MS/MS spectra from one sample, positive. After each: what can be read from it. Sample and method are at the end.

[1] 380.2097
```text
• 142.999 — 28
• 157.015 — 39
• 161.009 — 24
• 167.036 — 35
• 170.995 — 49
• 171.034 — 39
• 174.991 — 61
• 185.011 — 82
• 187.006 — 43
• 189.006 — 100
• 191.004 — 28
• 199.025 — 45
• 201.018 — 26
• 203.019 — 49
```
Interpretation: Reads as metal adduct ion. Estimated probability 0.60. Retention 501 s.

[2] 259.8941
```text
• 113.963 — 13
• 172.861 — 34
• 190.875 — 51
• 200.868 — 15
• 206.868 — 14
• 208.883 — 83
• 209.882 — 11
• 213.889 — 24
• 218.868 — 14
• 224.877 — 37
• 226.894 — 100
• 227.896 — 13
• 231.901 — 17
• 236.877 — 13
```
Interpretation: Reads as inorganic or metal-containing ion. Estimated probability 0.80. Retention 735 s.

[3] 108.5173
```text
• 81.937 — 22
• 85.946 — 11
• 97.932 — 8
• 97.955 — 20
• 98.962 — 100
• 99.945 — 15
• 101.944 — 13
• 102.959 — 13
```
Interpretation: Reads as inorganic or metal-containing ion. Estimated probability 0.80. Retention 732 s.

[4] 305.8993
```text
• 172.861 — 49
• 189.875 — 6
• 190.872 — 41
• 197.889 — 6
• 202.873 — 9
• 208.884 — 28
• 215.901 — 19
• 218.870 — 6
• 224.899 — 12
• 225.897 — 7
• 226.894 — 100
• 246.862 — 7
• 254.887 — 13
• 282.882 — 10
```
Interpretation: Reads as inorganic or metal-containing ion. Estimated probability 0.80. Retention 745 s.

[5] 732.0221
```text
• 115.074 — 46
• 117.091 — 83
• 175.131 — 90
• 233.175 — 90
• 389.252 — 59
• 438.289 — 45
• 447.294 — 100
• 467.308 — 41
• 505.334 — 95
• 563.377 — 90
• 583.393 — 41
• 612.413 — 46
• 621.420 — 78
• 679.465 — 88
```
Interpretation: Small ions: 117.091 C6H13O2+. Retention 723 s.

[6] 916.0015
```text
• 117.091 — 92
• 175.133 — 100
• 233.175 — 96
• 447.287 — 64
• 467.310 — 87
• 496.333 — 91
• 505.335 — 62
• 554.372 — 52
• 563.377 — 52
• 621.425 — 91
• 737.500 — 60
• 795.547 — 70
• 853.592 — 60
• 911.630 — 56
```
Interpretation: Small ions: 117.091 C6H13O2+. Retention 561 s.

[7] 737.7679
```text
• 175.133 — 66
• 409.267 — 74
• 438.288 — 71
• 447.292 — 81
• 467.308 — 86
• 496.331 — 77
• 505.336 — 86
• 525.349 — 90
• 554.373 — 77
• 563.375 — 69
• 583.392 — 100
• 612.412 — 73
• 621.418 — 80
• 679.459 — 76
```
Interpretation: Unassigned. Retention 720 s.

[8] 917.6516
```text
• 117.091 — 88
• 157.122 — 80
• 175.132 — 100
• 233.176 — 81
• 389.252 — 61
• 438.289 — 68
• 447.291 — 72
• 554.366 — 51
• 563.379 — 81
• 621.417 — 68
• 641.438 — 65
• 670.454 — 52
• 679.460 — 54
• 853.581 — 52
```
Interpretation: Small ions: 157.122 C9H17O2+, 117.091 C6H13O2+. Retention 559 s.

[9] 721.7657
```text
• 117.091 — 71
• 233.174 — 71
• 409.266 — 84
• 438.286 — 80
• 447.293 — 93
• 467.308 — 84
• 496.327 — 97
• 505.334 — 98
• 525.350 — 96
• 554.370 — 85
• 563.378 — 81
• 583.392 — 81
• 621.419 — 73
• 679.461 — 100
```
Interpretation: Small ions: 117.091 C6H13O2+. Retention 666 s.

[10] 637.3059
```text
• 147.117 — 8 C11H15+
• 239.047 — 6 C11H12O4P+
• 337.024 — 32
• 393.085 — 40 C15H23O8P2+
• 394.091 — 6
• 469.117 — 7 C21H27O8P2+
• 525.180 — 44 C25H35O8P2+
• 526.182 — 11
• 581.242 — 100 C29H43O8P2+
• 582.246 — 30
• 583.249 — 6
• 637.306 — 23 C33H51O8P2+ precursor
```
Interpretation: Best ion formula, uncertain: C33H51O8P2+. Estimated probability 0.58. Retention 486 s.
Possible structures for C33H50O8P2 [M+H]+ (probability): CC(C)(C)c1ccc(OP2(=O)OCC3(CO2)COP(=O)(Oc2ccc(C(C)(C)C)cc2C(C)(C)C)OC3)c(C(C)(C)C)c1: 47% | other: 53%

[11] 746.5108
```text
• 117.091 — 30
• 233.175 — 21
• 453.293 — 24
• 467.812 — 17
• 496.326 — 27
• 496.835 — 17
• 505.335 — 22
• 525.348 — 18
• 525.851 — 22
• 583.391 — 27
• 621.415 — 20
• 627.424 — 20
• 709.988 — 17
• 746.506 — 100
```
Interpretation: Best ion formula, uncertain: C43H73NO7P+. Another ion of the same compound would help confirm this. Retention 644 s.

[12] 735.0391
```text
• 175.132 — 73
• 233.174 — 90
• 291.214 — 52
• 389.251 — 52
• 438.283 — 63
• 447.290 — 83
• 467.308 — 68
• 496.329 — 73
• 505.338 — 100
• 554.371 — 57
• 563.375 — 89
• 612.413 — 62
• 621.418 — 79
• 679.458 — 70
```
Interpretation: Unassigned. Retention 704 s.

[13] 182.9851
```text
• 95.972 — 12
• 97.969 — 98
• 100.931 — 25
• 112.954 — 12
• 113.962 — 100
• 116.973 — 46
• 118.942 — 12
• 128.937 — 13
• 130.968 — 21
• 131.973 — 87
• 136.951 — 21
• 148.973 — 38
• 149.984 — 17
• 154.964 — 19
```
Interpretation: Reads as inorganic or metal-containing ion. Estimated probability 0.80. Retention 744 s.

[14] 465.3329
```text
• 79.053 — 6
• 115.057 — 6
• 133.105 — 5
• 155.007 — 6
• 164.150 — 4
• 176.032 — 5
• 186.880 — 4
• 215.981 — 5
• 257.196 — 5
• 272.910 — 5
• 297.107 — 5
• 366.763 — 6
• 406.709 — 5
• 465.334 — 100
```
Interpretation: Best ion formula, uncertain: C29H46NaO3+. A better scan would help confirm this. Retention 462 s.

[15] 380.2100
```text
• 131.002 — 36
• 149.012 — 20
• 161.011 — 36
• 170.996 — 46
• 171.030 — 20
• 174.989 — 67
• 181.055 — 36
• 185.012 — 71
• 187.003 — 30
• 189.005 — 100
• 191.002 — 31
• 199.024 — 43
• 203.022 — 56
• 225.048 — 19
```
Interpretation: Reads as metal adduct ion. Estimated probability 0.60. Retention 503 s.

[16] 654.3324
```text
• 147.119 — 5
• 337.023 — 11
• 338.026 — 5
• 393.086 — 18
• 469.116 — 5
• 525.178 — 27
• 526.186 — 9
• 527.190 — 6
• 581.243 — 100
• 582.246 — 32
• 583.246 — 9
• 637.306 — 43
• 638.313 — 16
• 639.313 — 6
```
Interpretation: Mass differences fit NH3 to 637.306. Retention 488 s.

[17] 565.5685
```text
• 150.990 — 5
• 184.891 — 5
• 217.036 — 5
• 281.299 — 9
• 281.347 — 6
• 282.278 — 100 C18H36NO+
• 283.285 — 16
• 284.812 — 5
• 299.307 — 25
• 309.326 — 17 C20H41N2+
• 310.310 — 92 C20H40NO+
• 311.314 — 25
• 327.335 — 18 C20H43N2O+
• 467.655 — 5
```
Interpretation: [M+H]+ of C36H72N2O2; probably N-[2-(hexadecanoylamino)ethyl]octadecanamide, CCCCCCCCCCCCCCCCCC(=O)NCCNC(=O)CCCCCCCCCCCCCCC or a near isomer. Estimated probability 0.72. Retention 534 s.
Possible structures for C36H72N2O2 [M+H]+ (probability): N-[2-(hexadecanoylamino)ethyl]octadecanamide, CCCCCCCCCCCCCCCCCC(=O)NCCNC(=O)CCCCCCCCCCCCCCC: 72% | other: 28%

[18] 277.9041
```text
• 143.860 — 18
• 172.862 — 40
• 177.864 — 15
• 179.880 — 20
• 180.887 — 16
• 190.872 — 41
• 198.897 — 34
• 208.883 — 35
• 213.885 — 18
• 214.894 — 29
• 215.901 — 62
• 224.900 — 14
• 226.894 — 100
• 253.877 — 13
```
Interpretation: Reads as inorganic or metal-containing ion. Estimated probability 0.80. Retention 748 s.

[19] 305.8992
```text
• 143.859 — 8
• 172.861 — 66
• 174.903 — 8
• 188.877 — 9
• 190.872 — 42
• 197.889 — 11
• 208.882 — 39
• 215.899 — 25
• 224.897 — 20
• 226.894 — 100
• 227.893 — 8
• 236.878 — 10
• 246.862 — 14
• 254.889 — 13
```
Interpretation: Reads as inorganic or metal-containing ion. Estimated probability 0.80. Retention 739 s.

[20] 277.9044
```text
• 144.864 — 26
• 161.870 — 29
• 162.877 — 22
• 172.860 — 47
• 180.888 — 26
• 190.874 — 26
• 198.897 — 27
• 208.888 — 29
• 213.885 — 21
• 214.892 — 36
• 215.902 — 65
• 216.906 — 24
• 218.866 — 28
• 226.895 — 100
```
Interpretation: Reads as inorganic or metal-containing ion. Estimated probability 0.80. Retention 742 s.

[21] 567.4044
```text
• 147.115 — 24
• 161.132 — 30 C12H17+
• 163.147 — 20 C12H19+
• 177.164 — 38 C13H21+
• 187.148 — 26 C14H19+
• 189.164 — 27 C14H21+
• 201.164 — 61 C15H21+
• 203.179 — 73 C15H23+
• 215.179 — 40 C16H23+
• 255.212 — 20
• 257.226 — 21 C19H29+
• 269.225 — 27 C20H29+
• 423.361 — 100 C30H47O+
• 424.367 — 37
```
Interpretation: Best ion formula, uncertain: C36H55O5+. Estimated probability 0.88. Retention 467 s.
Possible structures for C36H56O6 [M+H-H2O]+ (probability): CC1=C(O)C(=O)CC(OC2CC(C)(C)CC3C4=CCC5C6(C)CCC(O)C(C)(CO)C6CCC5(C)C4(C)CCC23C)O1: 14% | other: 86%

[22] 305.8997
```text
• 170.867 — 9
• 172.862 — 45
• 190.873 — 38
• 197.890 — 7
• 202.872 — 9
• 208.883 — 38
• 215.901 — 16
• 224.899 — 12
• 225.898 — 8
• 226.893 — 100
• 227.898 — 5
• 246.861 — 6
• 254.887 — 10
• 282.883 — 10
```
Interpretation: Reads as inorganic or metal-containing ion. Estimated probability 0.80. Retention 746 s.

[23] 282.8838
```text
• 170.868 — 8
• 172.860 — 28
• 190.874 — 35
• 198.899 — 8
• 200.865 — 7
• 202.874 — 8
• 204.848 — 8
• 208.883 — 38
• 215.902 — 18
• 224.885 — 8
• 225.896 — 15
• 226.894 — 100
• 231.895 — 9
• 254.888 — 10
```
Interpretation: Reads as inorganic or metal-containing ion. Estimated probability 0.80. Retention 745 s.

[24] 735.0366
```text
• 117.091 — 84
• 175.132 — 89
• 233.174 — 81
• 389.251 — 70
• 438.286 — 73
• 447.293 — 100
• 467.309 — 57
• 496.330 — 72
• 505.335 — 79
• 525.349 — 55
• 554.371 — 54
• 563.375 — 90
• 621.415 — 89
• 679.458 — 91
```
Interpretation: Small ions: 117.091 C6H13O2+. Retention 714 s.

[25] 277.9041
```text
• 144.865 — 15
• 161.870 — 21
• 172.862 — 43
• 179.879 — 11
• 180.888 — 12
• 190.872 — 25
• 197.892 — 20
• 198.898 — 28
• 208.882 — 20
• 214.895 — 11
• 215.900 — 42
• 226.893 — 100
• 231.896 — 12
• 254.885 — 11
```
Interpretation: Reads as inorganic or metal-containing ion. Estimated probability 0.80. Retention 743 s.

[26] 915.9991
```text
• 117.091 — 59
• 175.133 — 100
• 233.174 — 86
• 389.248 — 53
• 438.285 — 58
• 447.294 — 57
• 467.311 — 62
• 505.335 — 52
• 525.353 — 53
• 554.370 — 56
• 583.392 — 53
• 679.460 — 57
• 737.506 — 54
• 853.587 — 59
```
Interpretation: Small ions: 117.091 C6H13O2+. Retention 572 s.

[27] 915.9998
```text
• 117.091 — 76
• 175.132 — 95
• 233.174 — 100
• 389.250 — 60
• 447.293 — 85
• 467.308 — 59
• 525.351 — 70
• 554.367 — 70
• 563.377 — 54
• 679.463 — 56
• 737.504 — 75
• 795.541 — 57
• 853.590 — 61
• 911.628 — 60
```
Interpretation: Small ions: 117.091 C6H13O2+. Retention 580 s.

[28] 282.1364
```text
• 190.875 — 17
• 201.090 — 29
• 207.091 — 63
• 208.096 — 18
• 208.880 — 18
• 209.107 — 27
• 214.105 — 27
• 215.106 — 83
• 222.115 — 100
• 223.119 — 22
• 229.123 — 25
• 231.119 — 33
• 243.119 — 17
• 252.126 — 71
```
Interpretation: Mass differences fit CH2O to 252.126, C2H4O2 to 222.115. Retention 465 s.

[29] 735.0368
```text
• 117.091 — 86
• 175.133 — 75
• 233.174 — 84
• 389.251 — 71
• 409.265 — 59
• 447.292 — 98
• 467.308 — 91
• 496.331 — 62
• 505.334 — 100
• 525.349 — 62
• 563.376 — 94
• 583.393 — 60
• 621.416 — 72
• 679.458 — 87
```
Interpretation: Small ions: 117.091 C6H13O2+. Retention 716 s.

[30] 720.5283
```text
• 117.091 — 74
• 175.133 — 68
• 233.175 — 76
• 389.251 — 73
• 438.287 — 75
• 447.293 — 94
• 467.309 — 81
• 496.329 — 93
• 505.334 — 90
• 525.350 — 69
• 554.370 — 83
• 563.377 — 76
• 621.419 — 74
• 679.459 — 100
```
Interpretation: Small ions: 117.091 C6H13O2+. Retention 674 s.

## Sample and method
Source: Mus musculus
Instrument: impact
Study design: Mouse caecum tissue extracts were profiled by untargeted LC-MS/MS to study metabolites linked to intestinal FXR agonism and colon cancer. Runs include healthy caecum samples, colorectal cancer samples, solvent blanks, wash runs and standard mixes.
Material: caecum tissue
Method: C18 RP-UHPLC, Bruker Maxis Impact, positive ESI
Health: healthy
Extract: methanol-water (1:1)
Project: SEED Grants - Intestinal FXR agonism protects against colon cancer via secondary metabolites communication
